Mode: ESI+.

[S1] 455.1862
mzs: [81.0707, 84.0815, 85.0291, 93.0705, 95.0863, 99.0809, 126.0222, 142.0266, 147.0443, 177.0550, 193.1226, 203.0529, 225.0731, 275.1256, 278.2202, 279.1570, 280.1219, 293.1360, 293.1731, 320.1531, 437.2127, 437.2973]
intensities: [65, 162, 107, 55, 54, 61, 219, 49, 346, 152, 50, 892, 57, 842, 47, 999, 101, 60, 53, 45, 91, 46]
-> Fragments with one fitting formula: 99.0809 C6H11O+, 95.0863 C7H11+, 93.0705 C7H9+, 85.0291 C4H5O2+, 84.0815 C5H10N+, 81.0707 C6H9+. No formula scored well. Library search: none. Observed at 315 s.

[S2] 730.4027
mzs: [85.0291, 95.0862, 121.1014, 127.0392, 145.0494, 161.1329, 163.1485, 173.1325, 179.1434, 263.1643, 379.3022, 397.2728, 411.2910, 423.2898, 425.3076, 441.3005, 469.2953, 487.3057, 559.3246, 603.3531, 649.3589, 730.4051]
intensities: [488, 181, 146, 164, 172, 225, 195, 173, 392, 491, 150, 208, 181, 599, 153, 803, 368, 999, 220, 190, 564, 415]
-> Fragments with one fitting formula: 173.1325 C13H17+, 163.1485 C12H19+, 161.1329 C12H17+, 127.0392 C6H7O3+, 121.1014 C9H13+, 95.0862 C7H11+, 85.0291 C4H5O2+. No formula scored well. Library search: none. Observed at 289 s.

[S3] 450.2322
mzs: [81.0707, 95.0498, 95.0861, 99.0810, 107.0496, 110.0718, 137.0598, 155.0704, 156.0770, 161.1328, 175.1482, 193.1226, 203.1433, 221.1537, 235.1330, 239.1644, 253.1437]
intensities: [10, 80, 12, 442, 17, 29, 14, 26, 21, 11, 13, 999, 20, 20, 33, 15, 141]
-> Fragments with one fitting formula: 99.0810 C6H11O+, 95.0498 C6H7O+. Candidate ion formulas, none certain: C20H36NO10+ 0.30. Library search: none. Observed at 315 s.

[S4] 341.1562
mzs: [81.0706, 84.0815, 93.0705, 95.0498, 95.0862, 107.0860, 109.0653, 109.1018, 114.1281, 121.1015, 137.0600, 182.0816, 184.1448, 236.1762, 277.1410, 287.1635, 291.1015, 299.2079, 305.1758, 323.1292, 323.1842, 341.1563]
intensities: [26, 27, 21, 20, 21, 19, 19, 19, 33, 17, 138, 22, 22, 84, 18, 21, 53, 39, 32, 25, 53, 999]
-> Mass differences fit CH2O2 + H2O to 277.1410. Fragments with one fitting formula: 121.1015 C9H13+, 114.1281 C7H16N+, 109.1018 C8H13+, 109.0653 C7H9O+, 107.0860 C8H11+, 95.0862 C7H11+, 95.0498 C6H7O+, 93.0705 C7H9+, 84.0815 C5H10N+, 81.0706 C6H9+. No formula scored well. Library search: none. Observed at 272 s.

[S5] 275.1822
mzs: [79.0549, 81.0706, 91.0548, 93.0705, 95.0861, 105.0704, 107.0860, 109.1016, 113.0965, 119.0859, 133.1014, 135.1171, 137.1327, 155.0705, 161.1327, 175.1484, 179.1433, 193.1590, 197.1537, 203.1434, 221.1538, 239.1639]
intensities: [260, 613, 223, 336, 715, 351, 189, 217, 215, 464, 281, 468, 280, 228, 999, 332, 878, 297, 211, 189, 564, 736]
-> Fragments with one fitting formula: 161.1327 C12H17+, 137.1327 C10H17+, 135.1171 C10H15+, 133.1014 C10H13+, 119.0859 C9H11+, 109.1016 C8H13+, 107.0860 C8H11+, 105.0704 C8H9+, 95.0861 C7H11+, 93.0705 C7H9+, 91.0548 C7H7+, 81.0706 C6H9+, 79.0549 C6H7+. No formula scored well. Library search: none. Observed at 305 s.

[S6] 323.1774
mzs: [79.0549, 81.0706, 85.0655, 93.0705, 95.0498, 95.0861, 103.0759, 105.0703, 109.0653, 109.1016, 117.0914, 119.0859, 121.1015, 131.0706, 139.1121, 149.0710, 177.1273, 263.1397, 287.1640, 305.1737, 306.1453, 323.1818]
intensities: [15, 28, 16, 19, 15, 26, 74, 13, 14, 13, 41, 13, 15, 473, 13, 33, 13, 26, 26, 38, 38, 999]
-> Fragments with one fitting formula: 117.0914 C6H13O2+, 103.0759 C5H11O2+, 95.0861 C7H11+, 81.0706 C6H9+. No formula scored well. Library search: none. Observed at 282 s.

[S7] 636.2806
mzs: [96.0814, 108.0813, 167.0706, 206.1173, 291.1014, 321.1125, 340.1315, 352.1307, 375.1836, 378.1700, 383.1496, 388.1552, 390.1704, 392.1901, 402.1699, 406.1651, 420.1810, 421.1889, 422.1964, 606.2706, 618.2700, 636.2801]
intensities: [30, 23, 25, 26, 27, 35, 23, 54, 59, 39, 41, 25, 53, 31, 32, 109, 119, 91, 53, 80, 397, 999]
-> Mass differences fit H2O to 618.2700, CH2O to 606.2706. Candidate ion formulas, none certain: C35H42NO10+ 0.76. Assuming C35H42NO10+: main product ions: 618.2700 C35H40NO9+, 606.2706 C34H40NO9+, 422.1964 C25H28NO5+, 420.1810 C25H26NO5+, 406.1651 C24H24NO5+, 402.1699 C25H24NO4+, 390.1704 C24H24NO4+, 388.1552 C24H22NO4+, 383.1496 C22H23O6+, 378.1700 C23H24NO4+, 321.1125 C20H17O4+, 291.1014 C19H15O3+, 206.1173 C12H16NO2+, 167.0706 C9H11O3+, 108.0813 C7H10N+, 96.0814 C6H10N+. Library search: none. Observed at 291 s.

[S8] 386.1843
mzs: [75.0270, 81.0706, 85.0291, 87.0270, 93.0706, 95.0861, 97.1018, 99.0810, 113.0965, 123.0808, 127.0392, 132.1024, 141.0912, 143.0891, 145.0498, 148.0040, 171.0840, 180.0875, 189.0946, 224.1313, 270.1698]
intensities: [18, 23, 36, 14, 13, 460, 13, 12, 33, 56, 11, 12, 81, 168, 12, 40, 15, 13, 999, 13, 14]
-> Fragments with one fitting formula: 123.0808 C8H11O+, 95.0861 C7H11+. Candidate ion formulas, none certain: C15H32NO8S+ 0.15. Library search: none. Observed at 321 s.

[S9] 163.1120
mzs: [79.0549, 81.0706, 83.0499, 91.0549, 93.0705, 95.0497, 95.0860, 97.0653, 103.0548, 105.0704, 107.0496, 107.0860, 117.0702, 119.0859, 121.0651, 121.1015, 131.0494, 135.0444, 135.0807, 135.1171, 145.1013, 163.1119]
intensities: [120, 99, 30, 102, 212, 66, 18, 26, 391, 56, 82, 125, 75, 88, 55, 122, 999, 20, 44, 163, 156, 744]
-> The ion is C11H15O+. Observed at 301 s.
Assigned peaks: 163.1119 C11H15O+ (precursor); 145.1013 C11H13+ loss of H2O; 135.1171 C10H15+ loss of CO; 135.0807 C9H11O+ loss of C2H4; 121.1015 C9H13+ loss of C2H2O; 121.0651 C8H9O+ loss of C3H6; 119.0859 C9H11+ loss of C2H4O; 117.0702 C9H9+ loss of C2H6O; 107.0860 C8H11+ loss of C3H4O; 107.0496 C7H7O+ loss of C4H8; 105.0704 C8H9+ loss of C3H6O; 103.0548 C8H7+ loss of C3H8O; 95.0497 C6H7O+ loss of C5H8; 93.0705 C7H9+ loss of C4H6O; 91.0549 C7H7+ loss of C4H8O; 81.0706 C6H9+ loss of C5H6O; 79.0549 C6H7+ loss of C5H8O

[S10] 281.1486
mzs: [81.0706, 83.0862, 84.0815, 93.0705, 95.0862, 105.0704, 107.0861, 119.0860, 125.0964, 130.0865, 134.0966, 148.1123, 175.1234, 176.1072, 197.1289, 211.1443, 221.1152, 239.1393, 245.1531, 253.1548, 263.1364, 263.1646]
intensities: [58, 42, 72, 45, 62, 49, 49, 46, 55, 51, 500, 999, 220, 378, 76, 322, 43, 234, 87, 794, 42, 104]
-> Likely formula C14H20N2O4 ([M+H]+, ion C14H21N2O4+). Observed at 282 s.
Assigned peaks: 253.1548 C13H21N2O3+ loss of CO; 239.1393 C12H19N2O3+ loss of C2H2O; 211.1443 C11H19N2O2+ loss of C3H2O2; 197.1289 C10H17N2O2+ loss of C4H4O2; 176.1072 C11H14NO+ loss of C3H7NO3; 175.1234 C11H15N2+ loss of C3H6O4; 148.1123 C10H14N+ loss of C4H7NO4; 134.0966 C9H12N+ loss of C5H9NO4; 130.0865 C6H12NO2+ loss of C8H9NO2; 125.0964 C8H13O+ loss of C6H8N2O3; 119.0860 C9H11+ loss of C5H10N2O4; 107.0861 C8H11+ loss of C6H10N2O4; 105.0704 C8H9+ loss of C6H12N2O4; 95.0862 C7H11+ loss of C7H10N2O4; 93.0705 C7H9+ loss of C7H12N2O4; 84.0815 C5H10N+ loss of C9H11NO4; 83.0862 C6H11+ loss of C8H10N2O4; 81.0706 C6H9+
Candidates for C14H20N2O4 [M+H]+, with the chance of each: CC(=O)NC(CCCCn1c(C)ccc1C=O)C(=O)O (in silico) 0.17; none of these 0.83

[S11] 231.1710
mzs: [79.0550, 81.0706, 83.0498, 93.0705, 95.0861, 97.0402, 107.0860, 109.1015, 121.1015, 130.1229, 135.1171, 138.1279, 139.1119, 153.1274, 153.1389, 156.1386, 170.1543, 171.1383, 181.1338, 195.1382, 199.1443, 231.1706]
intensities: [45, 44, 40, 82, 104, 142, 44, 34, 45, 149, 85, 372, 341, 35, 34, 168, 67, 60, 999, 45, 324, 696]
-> Ion formula probably C11H23N2O3+. Another ion of the same compound would help confirm this. Observed at 297 s.
Assigned peaks: 231.1706 C11H23N2O3+ (precursor); 199.1443 C10H19N2O2+ loss of CH4O; 181.1338 C10H17N2O+ loss of CH6O2; 171.1383 C10H19O2+ loss of CH4N2O; 170.1543 C10H20NO+ loss of CH3NO2; 156.1386 C9H18NO+ loss of C2H5NO2; 139.1119 C9H15O+ loss of C2H8N2O2; 138.1279 C9H16N+ loss of C2H7NO3; 135.1171 C10H15+ loss of CH8N2O3; 130.1229 C7H16NO+ loss of C4H7NO2; 121.1015 C9H13+ loss of C2H10N2O3; 107.0860 C8H11+ loss of C3H12N2O3; 97.0402 C4H5N2O+ loss of C7H18O2; 95.0861 C7H11+ loss of C4H12N2O3; 93.0705 C7H9+ loss of C4H14N2O3; 81.0706 C6H9+ loss of C5H14N2O3; 79.0550 C6H7+ loss of C5H16N2O3

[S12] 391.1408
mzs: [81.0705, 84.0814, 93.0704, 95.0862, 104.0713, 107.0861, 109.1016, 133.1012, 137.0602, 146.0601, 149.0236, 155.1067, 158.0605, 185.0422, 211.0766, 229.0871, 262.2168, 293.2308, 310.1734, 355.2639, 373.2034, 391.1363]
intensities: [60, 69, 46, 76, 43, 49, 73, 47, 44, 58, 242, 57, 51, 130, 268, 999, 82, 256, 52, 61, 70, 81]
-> Mass differences fit C6H10O5 to 229.0871, C6H12O6 to 211.0766. Fragments with one fitting formula: 109.1016 C8H13+, 95.0862 C7H11+, 84.0814 C5H10N+, 81.0705 C6H9+. Candidate ion formulas, none certain: C21H19N4O4+ 0.12. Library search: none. Observed at 322 s.

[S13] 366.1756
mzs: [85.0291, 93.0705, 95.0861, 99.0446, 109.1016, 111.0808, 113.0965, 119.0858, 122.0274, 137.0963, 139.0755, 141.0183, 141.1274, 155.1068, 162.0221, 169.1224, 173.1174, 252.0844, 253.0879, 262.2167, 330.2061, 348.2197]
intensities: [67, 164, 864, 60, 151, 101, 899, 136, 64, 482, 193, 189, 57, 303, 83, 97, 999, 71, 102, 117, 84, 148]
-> Candidate ion formulas, none certain: C15H28NO9+ 0.75. Assuming C15H28NO9+: assigned ions: 173.1174 C9H17O3+, 169.1224 C10H17O2+, 155.1068 C9H15O2+, 141.1274 C9H17O+, 141.0183 C6H5O4+, 139.0755 C8H11O2+, 137.0963 C9H13O+, 119.0858 C9H11+, 113.0965 C7H13O+, 111.0808 C7H11O+, 109.1016 C8H13+, 99.0446 C5H7O2+, 95.0861 C7H11+, 93.0705 C7H9+, 85.0291 C4H5O2+. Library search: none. Observed at 274 s.

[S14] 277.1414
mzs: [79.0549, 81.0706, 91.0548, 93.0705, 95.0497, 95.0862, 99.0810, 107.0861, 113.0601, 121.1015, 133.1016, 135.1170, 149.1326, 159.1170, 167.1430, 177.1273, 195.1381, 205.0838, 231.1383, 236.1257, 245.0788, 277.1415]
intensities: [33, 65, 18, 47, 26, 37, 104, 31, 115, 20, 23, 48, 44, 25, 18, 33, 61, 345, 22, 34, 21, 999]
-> Ion formula probably C14H22NaO4+. Observed at 288 s.
Assigned peaks: 277.1415 C14H22NaO4+ (precursor); 205.0838 C10H14NaO3+ loss of C4H8O; 195.1381 C12H19O2+ loss of C2H3NaO2; 177.1273 C12H17O+ loss of C2H5NaO3; 167.1430 C11H19O+ loss of C3H3NaO3; 159.1170 C12H15+ loss of C2H7NaO4; 149.1326 C11H17+ loss of C3H5NaO4; 135.1170 C10H15+ loss of C4H7NaO4; 133.1016 C10H13+ loss of C4H9NaO4; 121.1015 C9H13+ loss of C5H9NaO4; 113.0601 C6H9O2+ loss of C8H13NaO2; 107.0861 C8H11+ loss of C6H11NaO4; 99.0810 C6H11O+ loss of C8H11NaO3; 95.0862 C7H11+ loss of C7H11NaO4; 95.0497 C6H7O+ loss of C8H15NaO3; 93.0705 C7H9+ loss of C7H13NaO4; 91.0548 C7H7+ loss of C7H15NaO4; 81.0706 C6H9+ loss of C8H13NaO4; 79.0549 C6H7+ loss of C8H15NaO4

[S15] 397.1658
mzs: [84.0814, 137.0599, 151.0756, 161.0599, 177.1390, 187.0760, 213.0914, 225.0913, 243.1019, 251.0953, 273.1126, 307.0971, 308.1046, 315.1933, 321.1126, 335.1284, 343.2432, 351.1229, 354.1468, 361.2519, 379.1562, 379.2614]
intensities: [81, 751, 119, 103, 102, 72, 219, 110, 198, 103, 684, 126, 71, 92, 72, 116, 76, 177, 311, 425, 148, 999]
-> The ion is C23H25O6+. Observed at 300 s.
Assigned peaks: 379.1562 C23H23O5+ loss of H2O; 354.1468 C21H22O5+•; 351.1229 C21H19O5+ loss of C2H6O; 335.1284 C21H19O4+ loss of C2H6O2; 321.1126 C20H17O4+ loss of C3H8O2; 307.0971 C19H15O4+ loss of C4H10O2; 273.1126 C16H17O4+ loss of C7H8O2; 243.1019 C15H15O3+ loss of C8H10O3; 225.0913 C15H13O2+ loss of C8H12O4; 213.0914 C14H13O2+ loss of C9H12O4; 187.0760 C12H11O2+; 161.0599 C10H9O2+; 151.0756 C9H11O2+; 137.0599 C8H9O2+

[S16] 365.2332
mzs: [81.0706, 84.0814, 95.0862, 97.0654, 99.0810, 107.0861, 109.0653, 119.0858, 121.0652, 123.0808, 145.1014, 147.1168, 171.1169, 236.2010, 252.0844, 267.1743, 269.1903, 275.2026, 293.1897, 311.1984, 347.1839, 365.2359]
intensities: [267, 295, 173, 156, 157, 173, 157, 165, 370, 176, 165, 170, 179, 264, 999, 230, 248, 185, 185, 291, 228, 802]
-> Fragments with one fitting formula: 171.1169 C13H15+, 147.1168 C11H15+, 145.1014 C11H13+, 123.0808 C8H11O+, 121.0652 C8H9O+, 119.0858 C9H11+, 109.0653 C7H9O+, 107.0861 C8H11+, 99.0810 C6H11O+, 97.0654 C6H9O+, 95.0862 C7H11+, 84.0814 C5H10N+, 81.0706 C6H9+. No formula scored well. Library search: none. Observed at 272 s.

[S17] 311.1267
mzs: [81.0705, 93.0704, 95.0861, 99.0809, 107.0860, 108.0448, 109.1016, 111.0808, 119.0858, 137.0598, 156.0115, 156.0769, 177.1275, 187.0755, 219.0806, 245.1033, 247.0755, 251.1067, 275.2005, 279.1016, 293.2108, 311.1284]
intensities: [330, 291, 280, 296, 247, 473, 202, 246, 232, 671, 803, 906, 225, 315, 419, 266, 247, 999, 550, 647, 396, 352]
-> Mass differences fit CH4O to 279.1016, C2H4O2 to 251.1067. Fragments with one fitting formula: 156.0769 C6H10N3O2+, 119.0858 C9H11+, 111.0808 C7H11O+, 109.1016 C8H13+, 108.0448 C6H6NO+, 107.0860 C8H11+, 99.0809 C6H11O+, 95.0861 C7H11+, 93.0704 C7H9+, 81.0705 C6H9+. No formula scored well. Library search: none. Observed at 306 s.

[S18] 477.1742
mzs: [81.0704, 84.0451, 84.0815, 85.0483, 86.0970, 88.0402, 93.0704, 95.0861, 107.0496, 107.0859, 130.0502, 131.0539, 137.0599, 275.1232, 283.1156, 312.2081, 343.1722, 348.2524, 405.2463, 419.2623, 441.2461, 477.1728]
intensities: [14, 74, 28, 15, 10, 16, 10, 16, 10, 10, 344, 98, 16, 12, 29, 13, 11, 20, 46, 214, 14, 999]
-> Fragments with one fitting formula: 130.0502 C5H8NO3+, 84.0815 C5H10N+, 84.0451 C4H6NO+. No formula scored well. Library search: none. Observed at 318 s.

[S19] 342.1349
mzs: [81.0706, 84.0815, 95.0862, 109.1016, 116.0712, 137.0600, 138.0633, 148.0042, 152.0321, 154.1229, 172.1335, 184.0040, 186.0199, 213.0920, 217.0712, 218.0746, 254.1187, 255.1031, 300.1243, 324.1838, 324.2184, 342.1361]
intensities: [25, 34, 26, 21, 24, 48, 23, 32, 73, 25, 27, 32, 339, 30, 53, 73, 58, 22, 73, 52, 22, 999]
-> Ion formula probably C14H25NNaO5S+. Likely class: Carboxylic acids and derivatives. Observed at 310 s.
Assigned peaks: 342.1361 C14H25NNaO5S+ (precursor); 300.1243 C12H23NNaO4S+ loss of C2H2O; 255.1031 C11H20NaO3S+ loss of C3H5NO2; 254.1187 C11H21NNaO2S+ loss of C3H4O3; 213.0920 C9H18NaO2S+ loss of C5H7NO3; 172.1335 C9H18NO2+ loss of C5H7NaO3S; 154.1229 C9H16NO+ loss of C5H9NaO4S; 152.0321 C5H7NNaO3+ loss of C9H18O2S; 137.0600 C8H9O2+; 116.0712 C5H10NO2+; 109.1016 C8H13+; 95.0862 C7H11+; 84.0815 C5H10N+; 81.0706 C6H9+
Candidates for C14H25NO5S [M+Na]+, with the chance of each: CCCCCC(O)C(CC=O)SCC(NC(C)=O)C(=O)O 0.21; CCCCCC1OC(O)CC1SCC(NC(C)=O)C(=O)O 0.14; none of these 0.65

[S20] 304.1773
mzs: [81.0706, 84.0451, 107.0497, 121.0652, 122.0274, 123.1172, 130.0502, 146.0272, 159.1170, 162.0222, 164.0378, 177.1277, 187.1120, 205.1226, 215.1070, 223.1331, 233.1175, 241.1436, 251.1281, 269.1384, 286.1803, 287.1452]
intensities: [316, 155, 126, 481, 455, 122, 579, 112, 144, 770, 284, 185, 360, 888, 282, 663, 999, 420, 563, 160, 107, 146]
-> Fragments with one fitting formula: 159.1170 C12H15+, 130.0502 C5H8NO3+, 123.1172 C9H15+, 84.0451 C4H6NO+, 81.0706 C6H9+. No formula scored well. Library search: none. Observed at 311 s.

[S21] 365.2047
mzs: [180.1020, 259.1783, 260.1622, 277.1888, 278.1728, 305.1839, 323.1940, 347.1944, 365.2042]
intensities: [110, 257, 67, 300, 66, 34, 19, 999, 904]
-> Ion formula probably C17H30N2NaO5+. Observed at 308 s.
Assigned peaks: 365.2042 C17H30N2NaO5+ (precursor); 347.1944 C17H28N2NaO4+ loss of H2O; 278.1728 C14H25NNaO3+ loss of C3H5NO2; 277.1888 C14H26N2NaO2+ loss of C3H4O3; 260.1622 C14H23NNaO2+ loss of C3H7NO3; 259.1783 C14H24N2NaO+ loss of C3H6O4; 180.1020 C10H14NO2+ loss of C7H16NNaO3

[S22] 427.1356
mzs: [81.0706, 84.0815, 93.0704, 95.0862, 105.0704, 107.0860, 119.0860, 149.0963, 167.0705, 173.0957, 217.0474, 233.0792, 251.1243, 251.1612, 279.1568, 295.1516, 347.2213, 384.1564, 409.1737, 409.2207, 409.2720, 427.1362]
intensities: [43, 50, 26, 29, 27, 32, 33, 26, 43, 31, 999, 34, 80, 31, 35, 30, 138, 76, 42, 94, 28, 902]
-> Likely formula C21H24O8 ([M+Na]+, ion C21H24NaO8+). Another ion of the same compound would help confirm this. Observed at 309 s.
Assigned peaks: 427.1362 C21H24NaO8+ (precursor); 217.0474 C10H10NaO4+; 167.0705 C9H11O3+; 81.0706 C6H9+

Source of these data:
Organism or sample type: Mus musculus
Instrument: Q Exactive
Study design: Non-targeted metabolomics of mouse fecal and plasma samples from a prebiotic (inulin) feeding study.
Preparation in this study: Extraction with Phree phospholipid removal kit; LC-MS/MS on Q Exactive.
Treatment: inulin prebiotic
Extract: Phree phospholipid removal kit
Data set: Plasma and Fecal Samples
